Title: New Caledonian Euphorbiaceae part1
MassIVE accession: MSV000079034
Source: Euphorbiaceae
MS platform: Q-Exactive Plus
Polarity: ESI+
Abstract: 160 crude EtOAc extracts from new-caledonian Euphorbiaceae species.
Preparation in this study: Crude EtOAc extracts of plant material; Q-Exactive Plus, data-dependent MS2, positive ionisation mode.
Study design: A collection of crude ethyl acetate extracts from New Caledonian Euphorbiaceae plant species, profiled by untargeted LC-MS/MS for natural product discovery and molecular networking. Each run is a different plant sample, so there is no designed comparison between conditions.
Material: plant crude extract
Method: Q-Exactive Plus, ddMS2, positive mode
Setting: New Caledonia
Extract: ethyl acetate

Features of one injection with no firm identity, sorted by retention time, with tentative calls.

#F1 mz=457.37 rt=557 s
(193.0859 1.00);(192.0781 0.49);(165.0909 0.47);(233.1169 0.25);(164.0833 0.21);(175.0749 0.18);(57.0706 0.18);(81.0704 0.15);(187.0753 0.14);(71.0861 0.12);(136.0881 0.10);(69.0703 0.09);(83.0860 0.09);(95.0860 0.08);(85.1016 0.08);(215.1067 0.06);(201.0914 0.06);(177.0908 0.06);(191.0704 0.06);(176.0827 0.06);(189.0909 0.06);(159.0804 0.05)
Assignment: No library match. Formula: undetermined. By mass alone: 95.0860 C7H11+, 85.1016 C6H13+, 83.0860 C6H11+, 81.0704 C6H9+, 71.0861 C5H11+, 69.0703 C5H9+.

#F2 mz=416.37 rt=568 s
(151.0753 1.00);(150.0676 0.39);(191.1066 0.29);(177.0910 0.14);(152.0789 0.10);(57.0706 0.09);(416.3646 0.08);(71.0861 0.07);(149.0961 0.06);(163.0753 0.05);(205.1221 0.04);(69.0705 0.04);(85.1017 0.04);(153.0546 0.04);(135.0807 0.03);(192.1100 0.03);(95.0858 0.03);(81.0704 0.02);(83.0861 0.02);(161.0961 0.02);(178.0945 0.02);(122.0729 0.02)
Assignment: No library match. Formula: undetermined. By mass alone: 149.0961 C10H13O+, 71.0861 C5H11+, 57.0706 C4H9+.

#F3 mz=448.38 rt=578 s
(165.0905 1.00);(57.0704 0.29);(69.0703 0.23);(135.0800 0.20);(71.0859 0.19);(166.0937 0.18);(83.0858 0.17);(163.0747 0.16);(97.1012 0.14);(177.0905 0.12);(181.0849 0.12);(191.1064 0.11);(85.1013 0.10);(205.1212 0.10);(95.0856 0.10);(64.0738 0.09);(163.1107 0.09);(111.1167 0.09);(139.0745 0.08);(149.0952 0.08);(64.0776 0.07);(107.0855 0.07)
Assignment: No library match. Formula: undetermined. By mass alone: 111.1167 C8H15+, 107.0855 C8H11+, 97.1012 C7H13+, 95.0856 C7H11+, 85.1013 C6H13+, 83.0858 C6H11+, 71.0859 C5H11+, 69.0703 C5H9+, 57.0704 C4H9+.

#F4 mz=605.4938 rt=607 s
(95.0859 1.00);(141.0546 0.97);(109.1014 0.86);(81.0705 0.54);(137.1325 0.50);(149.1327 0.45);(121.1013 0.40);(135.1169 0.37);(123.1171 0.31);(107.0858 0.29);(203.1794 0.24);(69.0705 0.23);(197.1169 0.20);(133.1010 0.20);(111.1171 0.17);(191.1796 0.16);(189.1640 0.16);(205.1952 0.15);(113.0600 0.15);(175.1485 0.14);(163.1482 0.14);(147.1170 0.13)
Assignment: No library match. Formula: undetermined. By mass alone: 163.1482 C12H19+, 149.1327 C11H17+, 141.0546 C7H9O3+, 137.1325 C10H17+, 123.1171 C9H15+, 113.0600 C6H9O2+, 111.1171 C8H15+, 109.1014 C8H13+, 107.0858 C8H11+, 95.0859 C7H11+, 81.0705 C6H9+, 69.0705 C5H9+.

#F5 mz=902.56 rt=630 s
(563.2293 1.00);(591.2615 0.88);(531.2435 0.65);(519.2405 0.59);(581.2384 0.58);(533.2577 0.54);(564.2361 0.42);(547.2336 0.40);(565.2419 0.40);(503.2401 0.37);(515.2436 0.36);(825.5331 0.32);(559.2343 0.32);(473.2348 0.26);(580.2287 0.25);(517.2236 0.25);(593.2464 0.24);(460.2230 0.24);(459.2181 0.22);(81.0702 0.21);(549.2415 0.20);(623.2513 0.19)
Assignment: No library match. Formula: undetermined. By mass alone: 81.0702 C6H9+.

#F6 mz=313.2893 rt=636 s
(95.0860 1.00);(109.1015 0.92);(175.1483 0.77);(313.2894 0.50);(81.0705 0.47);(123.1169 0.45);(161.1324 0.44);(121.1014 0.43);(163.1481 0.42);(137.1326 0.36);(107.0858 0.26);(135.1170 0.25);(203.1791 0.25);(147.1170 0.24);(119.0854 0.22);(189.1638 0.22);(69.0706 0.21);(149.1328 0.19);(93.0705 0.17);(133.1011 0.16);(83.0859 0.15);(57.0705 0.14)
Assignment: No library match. Formula: undetermined. By mass alone: 163.1481 C12H19+, 161.1324 C12H17+, 149.1328 C11H17+, 137.1326 C10H17+, 123.1169 C9H15+, 119.0854 C9H11+, 109.1015 C8H13+, 107.0858 C8H11+, 95.0860 C7H11+, 93.0705 C7H9+, 83.0859 C6H11+, 81.0705 C6H9+, 57.0705 C4H9+.

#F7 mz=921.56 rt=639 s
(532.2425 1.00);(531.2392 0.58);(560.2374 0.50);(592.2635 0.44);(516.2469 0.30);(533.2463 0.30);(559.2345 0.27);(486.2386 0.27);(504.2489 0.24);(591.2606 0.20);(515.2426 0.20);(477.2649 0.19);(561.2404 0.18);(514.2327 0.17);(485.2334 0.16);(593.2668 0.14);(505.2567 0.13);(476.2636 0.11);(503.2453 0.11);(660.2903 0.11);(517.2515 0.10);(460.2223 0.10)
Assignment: Ion formula probably C55H75N4O8+. The selected precursor is its M+2 isotope peak. (p = 0.65)

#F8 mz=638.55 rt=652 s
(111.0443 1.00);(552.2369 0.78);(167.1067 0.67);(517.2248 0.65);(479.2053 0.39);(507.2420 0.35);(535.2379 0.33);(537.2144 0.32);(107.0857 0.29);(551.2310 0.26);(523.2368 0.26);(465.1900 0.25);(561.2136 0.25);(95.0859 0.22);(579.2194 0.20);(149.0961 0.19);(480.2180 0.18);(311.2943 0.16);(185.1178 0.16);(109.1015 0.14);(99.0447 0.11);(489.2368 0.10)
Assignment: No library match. Formula: undetermined. By mass alone: 149.0961 C10H13O+, 111.0443 C6H7O2+, 109.1015 C8H13+, 107.0857 C8H11+, 99.0447 C5H7O2+, 95.0859 C7H11+.

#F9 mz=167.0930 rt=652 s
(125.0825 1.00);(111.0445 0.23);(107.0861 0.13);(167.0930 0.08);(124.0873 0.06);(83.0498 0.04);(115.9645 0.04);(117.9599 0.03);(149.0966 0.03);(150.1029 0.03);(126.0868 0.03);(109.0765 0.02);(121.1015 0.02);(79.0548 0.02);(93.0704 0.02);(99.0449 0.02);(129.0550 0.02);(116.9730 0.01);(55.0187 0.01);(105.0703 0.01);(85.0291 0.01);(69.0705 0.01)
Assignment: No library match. Formula: undetermined. By mass alone: 125.0825 C5H9N4+, 124.0873 C6H10N3+, 111.0445 C6H7O2+, 107.0861 C8H11+.

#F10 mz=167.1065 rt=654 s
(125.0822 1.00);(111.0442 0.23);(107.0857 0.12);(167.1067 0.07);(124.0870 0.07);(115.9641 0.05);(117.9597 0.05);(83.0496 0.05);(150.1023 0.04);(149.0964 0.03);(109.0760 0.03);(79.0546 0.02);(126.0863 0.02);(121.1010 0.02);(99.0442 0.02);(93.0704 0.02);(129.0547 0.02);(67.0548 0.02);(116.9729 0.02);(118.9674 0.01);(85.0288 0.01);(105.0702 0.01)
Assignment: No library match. Formula: undetermined. By mass alone: 124.0870 C6H10N3+, 111.0442 C6H7O2+, 107.0857 C8H11+.
